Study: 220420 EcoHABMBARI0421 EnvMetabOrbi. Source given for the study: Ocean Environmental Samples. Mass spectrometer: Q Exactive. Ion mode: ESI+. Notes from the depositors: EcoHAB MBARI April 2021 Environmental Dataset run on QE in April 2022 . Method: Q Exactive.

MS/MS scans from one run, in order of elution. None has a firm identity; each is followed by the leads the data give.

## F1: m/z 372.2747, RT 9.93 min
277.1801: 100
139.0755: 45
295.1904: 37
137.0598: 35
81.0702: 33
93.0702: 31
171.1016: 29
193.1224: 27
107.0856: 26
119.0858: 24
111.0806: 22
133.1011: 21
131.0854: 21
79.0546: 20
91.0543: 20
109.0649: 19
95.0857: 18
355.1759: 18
Likely formula C20H34O5 ([M+NH4]+, ion C20H38NO5+).
Assigned peaks: m/z 79.0546 C6H7+; m/z 81.0702 C6H9+; m/z 91.0543 C7H7+; m/z 93.0702 C7H9+; m/z 95.0857 C7H11+; m/z 107.0856 C8H11+; m/z 109.0649 C7H9O+; m/z 111.0806 C7H11O+; m/z 119.0858 C9H11+; m/z 131.0854 C10H11+; m/z 133.1011 C10H13+; m/z 137.0598 C8H9O2+; m/z 139.0755 C8H11O2+; m/z 171.1016 C9H15O3+; m/z 193.1224 C12H17O2+; m/z 277.1801 C17H25O3+; m/z 295.1904 C17H27O4+

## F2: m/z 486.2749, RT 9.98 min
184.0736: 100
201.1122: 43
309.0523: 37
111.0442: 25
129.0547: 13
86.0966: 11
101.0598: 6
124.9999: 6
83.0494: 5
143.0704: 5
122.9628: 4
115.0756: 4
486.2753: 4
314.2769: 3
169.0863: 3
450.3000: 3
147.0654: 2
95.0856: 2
Fragments with one fitting formula: 129.0547 C6H9O3+, 111.0442 C6H7O2+, 101.0598 C5H9O2+, 86.0966 C5H12N+, 83.0494 C5H7O+. Formula: undetermined. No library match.

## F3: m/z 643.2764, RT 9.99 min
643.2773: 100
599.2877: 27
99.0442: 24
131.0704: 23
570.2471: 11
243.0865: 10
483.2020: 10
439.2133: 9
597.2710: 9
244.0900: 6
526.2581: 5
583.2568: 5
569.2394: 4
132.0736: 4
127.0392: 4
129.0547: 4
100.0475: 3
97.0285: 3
Best ion formula, uncertain: C35H39N4O8+. The call may need more than this one scan.
Assigned peaks: m/z 97.0285 C5H5O2+; m/z 99.0442 C5H7O2+; m/z 127.0392 C6H7O3+; m/z 129.0547 C6H9O3+; m/z 131.0704 C6H11O3+; m/z 243.0865 C11H15O6+; m/z 569.2394 C32H33N4O6+; m/z 570.2471 C32H34N4O6+•; m/z 583.2568 C33H35N4O6+; m/z 597.2710 C34H37N4O6+; m/z 599.2877 C34H39N4O6+; m/z 643.2773 C35H39N4O8+ (precursor)

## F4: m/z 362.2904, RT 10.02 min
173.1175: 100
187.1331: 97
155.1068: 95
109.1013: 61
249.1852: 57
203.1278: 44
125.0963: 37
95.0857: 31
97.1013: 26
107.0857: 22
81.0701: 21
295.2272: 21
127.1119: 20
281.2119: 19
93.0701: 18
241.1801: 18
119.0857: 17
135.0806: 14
Likely the lipid FA 19:1;O3 (C19H36O5, [M+NH4]+).
Assigned peaks: m/z 81.0701 C6H9+; m/z 93.0701 C7H9+; m/z 95.0857 C7H11+; m/z 97.1013 C7H13+; m/z 107.0857 C8H11+; m/z 109.1013 C8H13+; m/z 119.0857 C9H11+; m/z 125.0963 C8H13O+; m/z 127.1119 C8H15O+; m/z 135.0806 C9H11O+; m/z 155.1068 C9H15O2+; m/z 173.1175 C9H17O3+; m/z 187.1331 C10H19O3+; m/z 203.1278 C10H19O4+; m/z 249.1852 C16H25O2+; m/z 281.2119 C17H29O3+; m/z 295.2272 C18H31O3+

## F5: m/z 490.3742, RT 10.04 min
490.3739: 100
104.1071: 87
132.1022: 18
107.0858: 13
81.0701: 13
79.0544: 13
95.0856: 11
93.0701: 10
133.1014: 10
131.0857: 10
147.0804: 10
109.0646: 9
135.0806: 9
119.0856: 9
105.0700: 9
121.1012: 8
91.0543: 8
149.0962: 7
Tentatively LDGCC 16:0, CCCCCCCCCCCCCCCC(=O)OCC(O)COC(OCC[N+](C)(C)C)C(=O)[O-] or a related isomer (C26H51NO7, [M+H]+).
Ranked candidates for C26H51NO7 [M+H]+: LDGCC 16:0, CCCCCCCCCCCCCCCC(=O)OCC(O)COC(OCC[N+](C)(C)C)C(=O)[O-]: 0.64; none of these: 0.36
Assigned peaks: m/z 79.0544 C6H7+; m/z 81.0701 C6H9+; m/z 91.0543 C7H7+; m/z 93.0701 C7H9+; m/z 95.0856 C7H11+; m/z 104.1071 C5H14NO+; m/z 105.0700 C8H9+; m/z 107.0858 C8H11+; m/z 109.0646 C7H9O+; m/z 119.0856 C9H11+; m/z 121.1012 C9H13+; m/z 131.0857 C10H11+; m/z 132.1022 C6H14NO2+; m/z 133.1014 C10H13+; m/z 135.0806 C9H11O+; m/z 147.0804 C10H11O+; m/z 149.0962 C10H13O+; m/z 490.3739 C26H52NO7+ (precursor)

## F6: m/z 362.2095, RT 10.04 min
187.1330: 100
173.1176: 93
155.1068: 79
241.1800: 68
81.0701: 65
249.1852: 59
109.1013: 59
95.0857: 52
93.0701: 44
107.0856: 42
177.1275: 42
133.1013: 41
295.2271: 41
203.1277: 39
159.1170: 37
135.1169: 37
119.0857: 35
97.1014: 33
Fragments with one fitting formula: 173.1176 C9H17O3+, 159.1170 C12H15+, 155.1068 C9H15O2+, 135.1169 C10H15+, 133.1013 C10H13+, 119.0857 C9H11+, 109.1013 C8H13+, 107.0856 C8H11+, 97.1014 C7H13+, 95.0857 C7H11+, 93.0701 C7H9+, 81.0701 C6H9+. Tentative formulas, best first: C17H33NO5P+ (95% of fragment height). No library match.

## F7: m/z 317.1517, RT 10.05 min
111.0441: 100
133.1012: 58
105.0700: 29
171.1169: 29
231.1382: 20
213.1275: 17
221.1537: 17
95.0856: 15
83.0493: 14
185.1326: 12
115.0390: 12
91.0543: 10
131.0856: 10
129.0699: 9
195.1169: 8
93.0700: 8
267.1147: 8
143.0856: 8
Fragments with one fitting formula: 171.1169 C13H15+, 143.0856 C11H11+, 133.1012 C10H13+, 131.0856 C10H11+, 129.0699 C10H9+, 115.0390 C5H7O3+, 111.0441 C6H7O2+, 105.0700 C8H9+, 95.0856 C7H11+, 93.0700 C7H9+, 91.0543 C7H7+, 83.0493 C5H7O+. Tentative formulas, best first: C15H26O5P+ (96% of fragment height). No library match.

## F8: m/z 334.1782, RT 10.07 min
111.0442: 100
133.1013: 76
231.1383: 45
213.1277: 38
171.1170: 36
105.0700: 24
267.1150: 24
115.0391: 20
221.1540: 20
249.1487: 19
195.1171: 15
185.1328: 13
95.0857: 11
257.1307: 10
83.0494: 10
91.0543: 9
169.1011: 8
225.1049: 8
Fragments with one fitting formula: 171.1170 C13H15+, 169.1011 C13H13+, 133.1013 C10H13+, 115.0391 C5H7O3+, 111.0442 C6H7O2+, 105.0700 C8H9+, 95.0857 C7H11+, 91.0543 C7H7+, 83.0494 C5H7O+. Tentative formulas, best first: C15H29NO5P+ (97% of fragment height). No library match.

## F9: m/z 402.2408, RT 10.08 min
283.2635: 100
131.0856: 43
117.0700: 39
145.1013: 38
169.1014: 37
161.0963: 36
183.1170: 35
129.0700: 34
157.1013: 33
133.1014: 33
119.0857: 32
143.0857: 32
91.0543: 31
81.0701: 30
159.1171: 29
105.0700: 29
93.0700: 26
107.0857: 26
Best ion formula, uncertain: C21H37ClNO4+.
Assigned peaks: m/z 81.0701 C6H9+; m/z 91.0543 C7H7+; m/z 93.0700 C7H9+; m/z 105.0700 C8H9+; m/z 107.0857 C8H11+; m/z 117.0700 C9H9+; m/z 119.0857 C9H11+; m/z 129.0700 C10H9+; m/z 131.0856 C10H11+; m/z 133.1014 C10H13+; m/z 143.0857 C11H11+; m/z 145.1013 C11H13+; m/z 157.1013 C12H13+; m/z 159.1171 C12H15+; m/z 161.0963 C11H13O+; m/z 169.1014 C13H13+; m/z 183.1170 C14H15+; m/z 283.2635 C18H35O2+

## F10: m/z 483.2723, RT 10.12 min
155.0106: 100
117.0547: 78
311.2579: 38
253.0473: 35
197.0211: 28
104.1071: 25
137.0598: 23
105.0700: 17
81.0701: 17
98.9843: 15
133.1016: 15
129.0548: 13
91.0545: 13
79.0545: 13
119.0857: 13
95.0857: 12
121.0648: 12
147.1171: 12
Likely the lipid LPG 16:1 (C22H43O9P, [M+H]+).
Assigned peaks: m/z 79.0545 C6H7+; m/z 81.0701 C6H9+; m/z 91.0545 C7H7+; m/z 95.0857 C7H11+; m/z 98.9843 H4O4P+; m/z 105.0700 C8H9+; m/z 117.0547 C5H9O3+; m/z 119.0857 C9H11+; m/z 121.0648 C8H9O+; m/z 129.0548 C6H9O3+; m/z 133.1016 C10H13+; m/z 137.0598 C8H9O2+; m/z 147.1171 C11H15+; m/z 155.0106 C3H8O5P+; m/z 197.0211 C5H10O6P+; m/z 253.0473 C8H14O7P+; m/z 311.2579 C19H35O3+

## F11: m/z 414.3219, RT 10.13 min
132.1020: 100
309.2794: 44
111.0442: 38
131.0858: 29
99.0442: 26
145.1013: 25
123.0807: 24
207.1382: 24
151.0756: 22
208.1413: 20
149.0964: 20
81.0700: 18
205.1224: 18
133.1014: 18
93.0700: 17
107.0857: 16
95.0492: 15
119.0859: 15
Likely formula C23H43NO5 ([M+H]+, ion C23H44NO5+).
Assigned peaks: m/z 81.0700 C6H9+; m/z 93.0700 C7H9+; m/z 95.0492 C6H7O+; m/z 99.0442 C5H7O2+; m/z 107.0857 C8H11+; m/z 111.0442 C6H7O2+; m/z 119.0859 C9H11+; m/z 123.0807 C8H11O+; m/z 131.0858 C10H11+; m/z 132.1020 C6H14NO2+; m/z 133.1014 C10H13+; m/z 145.1013 C11H13+; m/z 149.0964 C10H13O+; m/z 151.0756 C9H11O2+; m/z 205.1224 C13H17O2+; m/z 207.1382 C13H19O2+; m/z 309.2794 C20H37O2+

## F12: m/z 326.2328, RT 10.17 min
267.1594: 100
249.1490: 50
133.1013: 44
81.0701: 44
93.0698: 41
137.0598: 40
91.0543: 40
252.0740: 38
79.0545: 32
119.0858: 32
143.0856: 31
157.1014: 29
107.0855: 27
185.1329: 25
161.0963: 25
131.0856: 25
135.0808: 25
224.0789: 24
Likely formula C18H28O4 ([M+NH4]+, ion C18H32NO4+).
Assigned peaks: m/z 79.0545 C6H7+; m/z 81.0701 C6H9+; m/z 91.0543 C7H7+; m/z 93.0698 C7H9+; m/z 107.0855 C8H11+; m/z 119.0858 C9H11+; m/z 131.0856 C10H11+; m/z 133.1013 C10H13+; m/z 135.0808 C9H11O+; m/z 137.0598 C8H9O2+; m/z 143.0856 C11H11+; m/z 157.1014 C12H13+; m/z 161.0963 C11H13O+; m/z 249.1490 C15H21O3+; m/z 267.1594 C15H23O4+

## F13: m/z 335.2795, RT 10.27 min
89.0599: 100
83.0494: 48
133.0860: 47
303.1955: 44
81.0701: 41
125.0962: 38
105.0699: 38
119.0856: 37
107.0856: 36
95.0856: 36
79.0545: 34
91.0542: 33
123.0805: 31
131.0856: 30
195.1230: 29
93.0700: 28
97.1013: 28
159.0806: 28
Likely formula C18H38O5 ([M+H]+, ion C18H39O5+). Likely class: Organooxygen compounds. This scan alone may not settle the call.
Ranked candidates for C18H38O5 [M+H]+: 2-[2-[2-(2-decoxyethoxy)ethoxy]ethoxy]ethanol, CCCCCCCCCCOCCOCCOCCOCCO: 0.30; 2-[2-[2-[2-(3-methylnonoxy)ethoxy]ethoxy]ethoxy]ethanol, CCCCCCC(C)CCOCCOCCOCCOCCO: 0.07; 2-[2-[2-[2-(8-methylnonoxy)ethoxy]ethoxy]ethoxy]ethanol, CC(C)CCCCCCCOCCOCCOCCOCCO: 0.05; 2-[2-[2-[2-(7-methylnonoxy)ethoxy]ethoxy]ethoxy]ethanol, CCC(C)CCCCCCOCCOCCOCCOCCO: 0.03; none of these: 0.55
Assigned peaks: m/z 79.0545 C6H7+; m/z 81.0701 C6H9+; m/z 83.0494 C5H7O+; m/z 91.0542 C7H7+; m/z 93.0700 C7H9+; m/z 95.0856 C7H11+; m/z 97.1013 C7H13+; m/z 105.0699 C8H9+; m/z 107.0856 C8H11+; m/z 119.0856 C9H11+; m/z 123.0805 C8H11O+; m/z 125.0962 C8H13O+; m/z 131.0856 C10H11+; m/z 195.1230 C8H19O5+

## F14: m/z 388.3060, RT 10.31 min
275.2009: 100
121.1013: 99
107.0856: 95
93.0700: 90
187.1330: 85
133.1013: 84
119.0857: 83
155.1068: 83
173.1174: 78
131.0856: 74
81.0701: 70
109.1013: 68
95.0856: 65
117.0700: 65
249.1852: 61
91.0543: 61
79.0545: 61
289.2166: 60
Best ion formula, uncertain: C21H42NO5+. This scan alone may not settle the call.
Assigned peaks: m/z 79.0545 C6H7+; m/z 81.0701 C6H9+; m/z 91.0543 C7H7+; m/z 93.0700 C7H9+; m/z 95.0856 C7H11+; m/z 107.0856 C8H11+; m/z 109.1013 C8H13+; m/z 117.0700 C9H9+; m/z 119.0857 C9H11+; m/z 121.1013 C9H13+; m/z 131.0856 C10H11+; m/z 133.1013 C10H13+; m/z 155.1068 C9H15O2+; m/z 173.1174 C9H17O3+; m/z 187.1330 C10H19O3+; m/z 275.2009 C18H27O2+; m/z 289.2166 C19H29O2+

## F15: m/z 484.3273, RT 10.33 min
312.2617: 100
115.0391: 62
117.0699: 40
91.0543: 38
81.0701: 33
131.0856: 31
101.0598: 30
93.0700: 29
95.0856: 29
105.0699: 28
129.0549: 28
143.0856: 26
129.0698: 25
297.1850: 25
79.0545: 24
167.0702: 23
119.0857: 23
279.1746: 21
Best ion formula, uncertain: C26H46NO7+.
Assigned peaks: m/z 79.0545 C6H7+; m/z 81.0701 C6H9+; m/z 91.0543 C7H7+; m/z 93.0700 C7H9+; m/z 95.0856 C7H11+; m/z 101.0598 C5H9O2+; m/z 105.0699 C8H9+; m/z 115.0391 C5H7O3+; m/z 117.0699 C9H9+; m/z 119.0857 C9H11+; m/z 129.0549 C6H9O3+; m/z 129.0698 C10H9+; m/z 131.0856 C10H11+; m/z 143.0856 C11H11+; m/z 167.0702 C9H11O3+
